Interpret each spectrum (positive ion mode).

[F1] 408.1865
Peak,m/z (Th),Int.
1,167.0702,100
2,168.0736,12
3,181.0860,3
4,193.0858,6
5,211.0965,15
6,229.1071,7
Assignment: Tentatively COc1cc(CC(O)CO)cc(OC)c1OC1OC(CO)C(O)C(O)C1O or a related isomer (C17H26O10, [M+NH4]+). Confidence 0.53. tR 51 s.
Chance of each structure for C17H26O10 [M+NH4]+: 0.53 COc1cc(CC(O)CO)cc(OC)c1OC1OC(CO)C(O)C(O)C1O | 0.10 Todatriol glucoside, COc1cc(CC(O)COC2OC(CO)C(O)C(O)C2O)cc(O)c1OC | 0.06 COc1cc(CC(O)COC2OC(CO)C(O)C(O)C2O)cc(OC)c1O | 0.31 something else
Assigned peaks: 167.0702 C9H11O3+ | 193.0858 C11H13O3+ | 211.0965 C11H15O4+ | 229.1071 C11H17O5+

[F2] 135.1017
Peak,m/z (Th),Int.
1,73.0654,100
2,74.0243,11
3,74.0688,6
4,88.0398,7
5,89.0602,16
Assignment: Likely 2-(2-Ethoxyethoxy)ethanol, CCOCCOCCO (C6H14O3, [M+H]+). Class: Organooxygen compounds. Confidence 0.80. tR 51 s.
Chance of each structure for C6H14O3 [M+H]+: 0.80 2-(2-Ethoxyethoxy)ethanol, CCOCCOCCO | 0.20 something else
Assigned peaks: 73.0654 C4H9O+ loss of C2H6O2 | 89.0602 C4H9O2+ loss of C2H6O

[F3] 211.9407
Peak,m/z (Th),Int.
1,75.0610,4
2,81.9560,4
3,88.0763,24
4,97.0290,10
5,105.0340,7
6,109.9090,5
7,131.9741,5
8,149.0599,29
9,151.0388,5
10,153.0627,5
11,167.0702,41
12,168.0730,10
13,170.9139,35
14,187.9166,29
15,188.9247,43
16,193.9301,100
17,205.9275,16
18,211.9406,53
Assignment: Reads as inorganic or metal-containing ion. Confidence 0.80. tR 52 s.

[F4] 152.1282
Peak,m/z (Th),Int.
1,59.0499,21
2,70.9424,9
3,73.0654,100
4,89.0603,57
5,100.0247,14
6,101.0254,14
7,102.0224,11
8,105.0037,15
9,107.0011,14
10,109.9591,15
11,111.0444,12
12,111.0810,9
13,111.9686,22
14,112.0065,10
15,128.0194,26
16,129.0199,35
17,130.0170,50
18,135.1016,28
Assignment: Ion C6H18NO3+, likely [M+NH4]+ of C6H14O3; structure open. tR 52 s.

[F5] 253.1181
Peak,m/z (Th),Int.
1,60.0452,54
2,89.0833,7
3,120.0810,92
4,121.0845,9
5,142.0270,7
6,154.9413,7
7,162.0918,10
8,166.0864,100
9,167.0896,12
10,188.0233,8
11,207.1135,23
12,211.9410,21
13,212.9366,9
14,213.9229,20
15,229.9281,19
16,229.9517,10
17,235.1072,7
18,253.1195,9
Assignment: Likely Ser-phe, NC(CO)C(=O)NC(Cc1ccccc1)C(=O)O or a close isomer (C12H16N2O4, [M+H]+). Confidence 0.90. tR 53 s.
Chance of each structure for C12H16N2O4 [M+H]+: 0.90 Ser-phe, NC(CO)C(=O)NC(Cc1ccccc1)C(=O)O | 0.10 something else
Assigned peaks: 60.0452 C2H6NO+ | 120.0810 C8H10N+ | 162.0918 C10H12NO+ loss of C2H5NO3 | 166.0864 C9H12NO2+ loss of C3H5NO2 | 207.1135 C11H15N2O2+ loss of CH2O2 | 235.1072 C12H15N2O3+ loss of H2O | 253.1195 C12H17N2O4+ (precursor)

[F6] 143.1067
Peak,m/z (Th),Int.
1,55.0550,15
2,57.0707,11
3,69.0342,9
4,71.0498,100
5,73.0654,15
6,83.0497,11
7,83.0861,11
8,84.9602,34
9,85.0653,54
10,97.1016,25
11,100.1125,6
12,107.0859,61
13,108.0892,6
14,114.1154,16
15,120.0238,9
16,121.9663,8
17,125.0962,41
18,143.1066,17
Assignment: Ion C8H15O2+, likely [M+H]+ of C8H14O2; structure open. Confidence 0.88. tR 54 s.
Assigned peaks: 55.0550 C4H7+ loss of C4H8O2 | 57.0707 C4H9+ loss of C4H6O2 | 69.0342 C4H5O+ loss of C4H10O | 71.0498 C4H7O+ loss of C4H8O | 73.0654 C4H9O+ loss of C4H6O | 83.0497 C5H7O+ loss of C3H8O | 83.0861 C6H11+ loss of C2H4O2 | 85.0653 C5H9O+ loss of C3H6O | 97.1016 C7H13+ loss of CH2O2 | 107.0859 C8H11+ loss of 2 H2O | 125.0962 C8H13O+ loss of H2O | 143.1066 C8H15O2+ (precursor)

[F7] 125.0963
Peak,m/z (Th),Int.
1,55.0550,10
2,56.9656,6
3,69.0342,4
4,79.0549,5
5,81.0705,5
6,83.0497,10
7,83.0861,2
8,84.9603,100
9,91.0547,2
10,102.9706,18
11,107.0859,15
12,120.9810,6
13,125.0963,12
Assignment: Ion C8H13O+, likely [M+H]+ of C8H12O; structure open. Some main peaks are unassigned, so the spectrum may be mixed. tR 55 s.

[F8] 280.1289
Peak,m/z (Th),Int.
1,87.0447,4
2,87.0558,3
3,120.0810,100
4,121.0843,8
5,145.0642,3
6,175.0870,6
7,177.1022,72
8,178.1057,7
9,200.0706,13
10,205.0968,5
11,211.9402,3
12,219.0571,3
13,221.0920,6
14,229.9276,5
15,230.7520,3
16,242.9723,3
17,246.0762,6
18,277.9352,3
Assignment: Tentatively asparaginyl-phenylalanine, NC(=O)CC(N)C(=O)NC(Cc1ccccc1)C(=O)O or a related isomer (C13H17N3O4, [M+H]+). Class: Carboxylic acids and derivatives. Confidence 0.54. tR 56 s.
Chance of each structure for C13H17N3O4 [M+H]+: 0.54 asparaginyl-phenylalanine, NC(=O)CC(N)C(=O)NC(Cc1ccccc1)C(=O)O | 0.03 Gly-Phe-Gly, NCC(=O)NC(Cc1ccccc1)C(=O)NCC(=O)O | 0.43 something else
Assigned peaks: 87.0447 C4H7O2+ | 120.0810 C8H10N+ | 175.0870 C10H11N2O+ | 177.1022 C10H13N2O+ | 200.0706 C12H10NO2+ loss of CH8N2O2 | 205.0968 C11H13N2O2+ loss of C2H5NO2 | 221.0920 C11H13N2O3+ loss of C2H5NO

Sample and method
Study organism: Homo sapiens
Acquired on: Q Exactive
Study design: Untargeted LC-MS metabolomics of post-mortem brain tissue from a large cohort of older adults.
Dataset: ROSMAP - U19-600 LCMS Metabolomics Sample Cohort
